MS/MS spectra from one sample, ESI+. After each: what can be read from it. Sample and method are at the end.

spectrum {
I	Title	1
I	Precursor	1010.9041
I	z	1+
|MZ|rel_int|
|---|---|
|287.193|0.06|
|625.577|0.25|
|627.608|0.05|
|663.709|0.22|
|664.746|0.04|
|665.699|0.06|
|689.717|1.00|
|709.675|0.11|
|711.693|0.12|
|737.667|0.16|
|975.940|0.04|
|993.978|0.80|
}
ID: Best ion formula, uncertain: C65H120NO6+. Retention 72.4 min.
Assigned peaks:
  625.577: C39H77O5+
  627.608: C43H79O2+
  689.717: C47H93O2+
  709.675: C48H87NO2+•
  737.667: C46H89O6+

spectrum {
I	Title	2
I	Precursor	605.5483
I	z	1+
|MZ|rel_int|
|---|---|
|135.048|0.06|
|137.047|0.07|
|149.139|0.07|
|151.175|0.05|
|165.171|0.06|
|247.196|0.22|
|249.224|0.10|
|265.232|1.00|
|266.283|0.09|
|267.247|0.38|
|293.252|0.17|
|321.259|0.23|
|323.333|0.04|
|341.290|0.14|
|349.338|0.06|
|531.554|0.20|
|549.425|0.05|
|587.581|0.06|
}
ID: The ion is C39H73O4+. A better scan would help confirm this. Some main peaks are unassigned, so the spectrum may be mixed. Retention 72.5 min.

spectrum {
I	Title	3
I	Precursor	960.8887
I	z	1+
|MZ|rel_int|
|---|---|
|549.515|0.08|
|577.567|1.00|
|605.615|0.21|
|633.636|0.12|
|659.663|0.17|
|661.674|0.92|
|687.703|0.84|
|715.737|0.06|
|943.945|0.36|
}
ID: Best ion formula, uncertain: C61H118NO6+. A better scan would help confirm this. Retention 72.2 min.

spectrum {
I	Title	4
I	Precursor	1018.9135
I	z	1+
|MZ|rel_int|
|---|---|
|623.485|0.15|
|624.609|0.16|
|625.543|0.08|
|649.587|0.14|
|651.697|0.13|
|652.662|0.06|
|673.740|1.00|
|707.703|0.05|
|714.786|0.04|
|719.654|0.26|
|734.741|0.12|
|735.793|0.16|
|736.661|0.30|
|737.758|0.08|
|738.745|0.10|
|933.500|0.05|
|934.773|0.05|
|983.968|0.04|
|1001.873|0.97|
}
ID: Best ion formula, uncertain: C67H120NO5+. This ion alone may not settle the call. Retention 72.4 min.

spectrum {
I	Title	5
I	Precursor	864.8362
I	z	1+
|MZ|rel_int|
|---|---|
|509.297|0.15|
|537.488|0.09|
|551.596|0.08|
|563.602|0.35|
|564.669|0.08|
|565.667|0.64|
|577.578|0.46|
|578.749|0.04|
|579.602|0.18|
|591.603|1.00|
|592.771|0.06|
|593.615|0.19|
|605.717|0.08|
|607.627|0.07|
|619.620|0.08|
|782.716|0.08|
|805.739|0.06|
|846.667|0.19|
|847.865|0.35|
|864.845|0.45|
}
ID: Best ion formula, uncertain: C55H110NO5+. A better scan would help confirm this. Retention 72.2 min.

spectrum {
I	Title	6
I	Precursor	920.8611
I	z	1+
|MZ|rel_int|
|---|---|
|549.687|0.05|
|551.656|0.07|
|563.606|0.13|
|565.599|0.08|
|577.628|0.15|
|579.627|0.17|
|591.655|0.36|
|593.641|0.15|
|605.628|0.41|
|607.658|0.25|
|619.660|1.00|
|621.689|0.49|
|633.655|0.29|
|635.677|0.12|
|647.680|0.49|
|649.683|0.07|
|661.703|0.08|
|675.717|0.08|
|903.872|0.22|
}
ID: The ion is C58H114NO6+. Retention 72.4 min.

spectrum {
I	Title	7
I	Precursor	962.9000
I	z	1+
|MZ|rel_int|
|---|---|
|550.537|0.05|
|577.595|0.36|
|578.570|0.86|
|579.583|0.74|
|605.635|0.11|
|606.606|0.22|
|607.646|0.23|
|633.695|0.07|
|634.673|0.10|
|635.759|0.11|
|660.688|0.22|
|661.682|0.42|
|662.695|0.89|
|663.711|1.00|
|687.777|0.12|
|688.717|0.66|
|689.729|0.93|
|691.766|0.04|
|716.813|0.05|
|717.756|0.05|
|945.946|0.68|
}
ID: The ion is C61H118NO6+. The selected precursor is its M+2 isotope peak. Retention 72.3 min.

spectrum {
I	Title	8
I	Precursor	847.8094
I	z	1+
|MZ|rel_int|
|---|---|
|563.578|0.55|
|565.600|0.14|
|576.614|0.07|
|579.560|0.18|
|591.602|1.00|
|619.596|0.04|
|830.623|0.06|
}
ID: Best ion formula, uncertain: C55H107O5+. A better scan would help confirm this. Retention 72.6 min.

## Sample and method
Organism: Homo sapiens
Instrument: LTQ Orbitrap Velos
Preparation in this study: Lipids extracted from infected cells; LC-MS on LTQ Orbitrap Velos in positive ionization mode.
Dose: MOI 5
Time: 12 h post-infection
Material: cells
Method: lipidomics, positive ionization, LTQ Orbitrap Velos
Treatment: mock infection
Strain: 2B4
Title: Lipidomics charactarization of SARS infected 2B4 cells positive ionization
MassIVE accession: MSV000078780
